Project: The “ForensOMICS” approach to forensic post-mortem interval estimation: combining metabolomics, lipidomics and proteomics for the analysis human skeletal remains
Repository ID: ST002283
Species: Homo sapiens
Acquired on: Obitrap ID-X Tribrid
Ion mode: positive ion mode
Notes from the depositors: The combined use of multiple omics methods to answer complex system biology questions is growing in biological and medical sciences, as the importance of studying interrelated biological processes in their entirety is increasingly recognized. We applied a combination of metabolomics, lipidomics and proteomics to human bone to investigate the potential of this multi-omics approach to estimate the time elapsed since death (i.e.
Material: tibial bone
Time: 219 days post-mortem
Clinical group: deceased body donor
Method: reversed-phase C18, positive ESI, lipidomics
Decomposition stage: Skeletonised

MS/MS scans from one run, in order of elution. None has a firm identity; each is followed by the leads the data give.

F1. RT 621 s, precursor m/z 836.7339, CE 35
LARGE: 804.7726 436.9862 423.0281 323.2197 286.9429 233.2661 197.0600 [C13H9O2+] 177.1124 177.0630 149.1326 [C11H17+] 135.1171 [C10H15+] 133.0861 131.0704 [C6H11O3+] 119.8841 117.0911 [C6H13O2+] 109.1015 [C8H13+] 97.1015 [C7H13+] 95.0855 [C7H11+] 89.0598
Result: Best ion formula, uncertain: C51H98NO7+.

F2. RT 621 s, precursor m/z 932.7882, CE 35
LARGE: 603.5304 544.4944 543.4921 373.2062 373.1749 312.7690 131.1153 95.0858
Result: Best ion formula, uncertain: C57H104NO8+. What was isolated is the M+2 isotope of that ion.

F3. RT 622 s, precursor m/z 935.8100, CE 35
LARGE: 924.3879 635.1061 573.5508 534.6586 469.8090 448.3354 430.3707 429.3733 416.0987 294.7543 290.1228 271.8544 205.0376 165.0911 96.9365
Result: Best ion formula, uncertain: C61H107O6+. This scan alone may not settle the call. Some main peaks are unassigned, so the spectrum may be mixed.

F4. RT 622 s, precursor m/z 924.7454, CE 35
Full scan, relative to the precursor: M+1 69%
LARGE: 309.1869 290.8036 276.0804 235.0970 [C13H15O4+] 217.0857 [C13H13O3+] 197.0811 [C10H13O4+] 165.0913 [C10H13O2+] 161.1327 [C12H17+] 149.1326 [C11H17+] 137.1329 [C10H17+] 135.1166 [C10H15+] 133.0860 123.1170 [C9H15+] 121.1012 [C9H13+] 119.0860 [C9H11+] 110.0576 109.1014 [C8H13+] 107.0856 [C8H11+] 105.0701 [C8H9+] 95.0855 [C7H11+]
Result: Best ion formula, uncertain: C54H103NO8P+.

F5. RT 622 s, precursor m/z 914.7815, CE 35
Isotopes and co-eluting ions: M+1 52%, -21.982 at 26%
LARGE: 879.7415 [C57H99O6+ (H2O + NH3 lost)] 712.1998 615.4972 [C39H67O5+] 613.4852 [C39H65O5+] 603.5342 [C39H71O4+] 597.4908 589.4863 587.4691 [C37H63O5+] 575.5046 [C37H67O4+] 536.2885 468.3541 467.3506 424.1219 310.2895 277.2166 [C18H29O2+] 229.1794 [C13H25O3+] 166.1004 109.1017 [C8H13+] 108.1012 93.0700 [C7H9+]
Result: Best ion formula, uncertain: C57H104NO7+.

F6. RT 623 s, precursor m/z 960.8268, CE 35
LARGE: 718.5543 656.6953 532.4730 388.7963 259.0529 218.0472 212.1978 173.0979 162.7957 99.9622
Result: Best ion formula, uncertain: C59H110NO8+. This scan alone may not settle the call. Some main peaks are unassigned, so the spectrum may be mixed.

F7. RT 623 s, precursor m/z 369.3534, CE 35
LARGE: 369.3531 [precursor] 317.3422 243.7561 182.0872 161.1328 [C12H17+] 147.1176 [C11H15+] 135.1171 [C10H15+] 109.1013 [C8H13+] 97.9162 95.0857 [C7H11+] 88.9853 87.9729 81.0699 [C6H9+] 67.0611
Result: Composition C27H45+; not identified further. This scan alone may not settle the call.
Structure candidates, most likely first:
Cholestan-3-One, CC(C)CCCC(C)C1CCC2C3CCC4CC(=O)CCC4(C)C3CCC12C as [M+H-H2O]+: 0.14
5-beta-cholestan-3-beta,6-beta-diol, CC(C)CCCC(C)C1CCC2C3CC(O)C4CC(O)CCC4(C)C3CCC12C as [M+H-2H2O]+: 0.06
5beta-cholestane-3alpha,7alpha-diol, CC(C)CCCC(C)C1CCC2C3C(O)CC4CC(O)CCC4(C)C3CCC12C as [M+H-2H2O]+: 0.05
5alpha-Hydroxycholesterol, CC(C)CCCC(C)C1CCC2C3CCC4(O)CC(O)CCC4(C)C3CCC12C as [M+H-2H2O]+: 0.05
CC(C)CCCC(C)C1CCC2C3CCC4CC(O)CC(O)C4(C)C3CCC12C as [M+H-2H2O]+: 0.04
something else: 0.66

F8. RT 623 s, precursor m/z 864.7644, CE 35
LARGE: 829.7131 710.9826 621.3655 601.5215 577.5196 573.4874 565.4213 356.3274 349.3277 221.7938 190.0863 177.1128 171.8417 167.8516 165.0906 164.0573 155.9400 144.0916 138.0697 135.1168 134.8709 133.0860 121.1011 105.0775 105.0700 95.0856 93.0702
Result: Composition C53H102NO7+; not identified further. This scan alone may not settle the call. The spectrum may be mixed.

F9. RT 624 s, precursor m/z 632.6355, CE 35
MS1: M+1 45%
SMALL: 441.3154 320.6526 239.1498 239.0929 147.9280 106.0086 105.9088
LARGE: 616.6393 536.5977 286.3107 [C18H40NO+] 268.3005 [C18H38N+]
Result: Probably Cer 42:1;O2, C42H83NO3, as [M+H-H2O]+. This ion alone may not settle the call.

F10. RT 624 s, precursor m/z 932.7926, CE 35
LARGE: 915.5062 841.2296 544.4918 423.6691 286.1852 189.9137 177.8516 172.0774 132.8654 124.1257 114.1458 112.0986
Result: Composition C57H106NO8+; not identified further. This scan alone may not settle the call. Some main peaks are unassigned, so the spectrum may be mixed.

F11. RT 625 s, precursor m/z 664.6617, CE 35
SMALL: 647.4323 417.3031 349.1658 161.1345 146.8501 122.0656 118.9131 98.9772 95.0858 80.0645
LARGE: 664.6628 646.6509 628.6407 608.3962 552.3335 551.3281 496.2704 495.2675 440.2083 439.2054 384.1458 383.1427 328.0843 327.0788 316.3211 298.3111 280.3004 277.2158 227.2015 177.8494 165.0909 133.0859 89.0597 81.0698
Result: C43H86NO3+; most likely C43H85NO3 as [M+H]+. No structure assigned. The spectrum may be mixed.

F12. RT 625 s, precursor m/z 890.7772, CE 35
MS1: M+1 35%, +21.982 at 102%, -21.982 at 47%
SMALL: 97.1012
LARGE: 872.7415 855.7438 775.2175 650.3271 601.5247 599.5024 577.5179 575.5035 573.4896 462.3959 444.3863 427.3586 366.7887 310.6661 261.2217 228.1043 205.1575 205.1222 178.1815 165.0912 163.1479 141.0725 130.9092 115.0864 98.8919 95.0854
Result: By mass alone: 163.1479 C12H19+, 115.0864 C5H11N2O+, 97.1012 C7H13+, 95.0854 C7H11+. No confident formula. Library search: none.

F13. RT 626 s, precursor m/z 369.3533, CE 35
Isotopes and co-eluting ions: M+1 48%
LARGE: 369.3523 [precursor] 308.7829 251.1318 189.1646 [C14H21+ (C13H24 lost)] 175.1491 [C13H19+ (C14H26 lost)] 161.1327 [C12H17+] 147.1171 [C11H15+] 146.1476 135.1174 [C10H15+] 109.1012 [C8H13+] 107.0854 [C8H11+] 104.8749 97.1010 [C7H13+] 95.0856 [C7H11+] 81.0699 [C6H9+] 71.8914 71.0858 [C5H11+] 69.0699 [C5H9+]
Result: Best ion formula, uncertain: C27H45+.

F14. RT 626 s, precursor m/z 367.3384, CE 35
LARGE: 367.3380 [precursor] 167.8216 145.1016 [C11H13+] 139.9716 133.1012 109.1017 [C8H13+] 97.8913 95.0856 [C7H11+] 71.0858 [C5H11+]
Result: [M+H-2H2O]+ of C27H46O2; a weak lead is 4beta-hydroxy-cholesterol (LMST01010014), CC(C)CCCC(C)C1CCC2C3CC=C4C(O)C(O)CCC4(C)C3CCC12C or something close to it. Class: Steroids and steroid derivatives. This scan alone may not settle the call. The spectrum may be mixed.
Structure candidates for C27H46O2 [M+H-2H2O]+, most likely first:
4beta-hydroxy-cholesterol (LMST01010014), CC(C)CCCC(C)C1CCC2C3CC=C4C(O)C(O)CCC4(C)C3CCC12C: 0.40
7alpha-Hydroxycholesterol, CC(C)CCCC(C)C1CCC2C3C(O)C=C4CC(O)CCC4(C)C3CCC12C: 0.11
CC(C)CCCC(C)C1CCC2C3C=CC4(O)CC(O)CCC4(C)C3CCC12C: 0.07
CC(C)CCCC(C)C1CCC2C3CC(O)C4=CC(O)CCC4(C)C3CCC12C: 0.06
20S-Hydroxycholesterol, CC(C)CCCC(C)(O)C1CCC2C3CC=C4CC(O)CCC4(C)C3CCC21C: 0.05
something else: 0.31

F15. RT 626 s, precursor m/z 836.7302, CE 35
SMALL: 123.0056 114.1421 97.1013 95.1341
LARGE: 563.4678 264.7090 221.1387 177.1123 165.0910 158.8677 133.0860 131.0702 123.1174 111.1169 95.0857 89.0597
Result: By mass alone: 131.0702 C6H11O3+, 123.1174 C9H15+, 111.1169 C8H15+, 97.1013 C7H13+, 95.0857 C7H11+, 89.0597 C4H9O2+. Often a marker: 89.0597 (polyethylene glycol unit); isomers are possible. No confident formula. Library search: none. The spectrum may be mixed.

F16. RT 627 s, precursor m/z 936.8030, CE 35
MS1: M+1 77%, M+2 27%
SMALL: 873.7391 872.7985 857.2380 855.7281 827.5807 770.0665 725.6613 711.3308 619.5319 603.5320 589.4284 447.3870 445.3706 421.3536 367.3350 265.2514 229.2016 219.1388 205.1232 [C13H17O2+] 191.1073 [C12H15O2+] 179.1073 177.0918 151.0759 125.0967 109.1016 97.8982 95.0857 94.8763
LARGE: 429.3751 427.3593 165.0914 [C10H13O2+]
Result: Best ion formula, uncertain: C60H106NO6+.
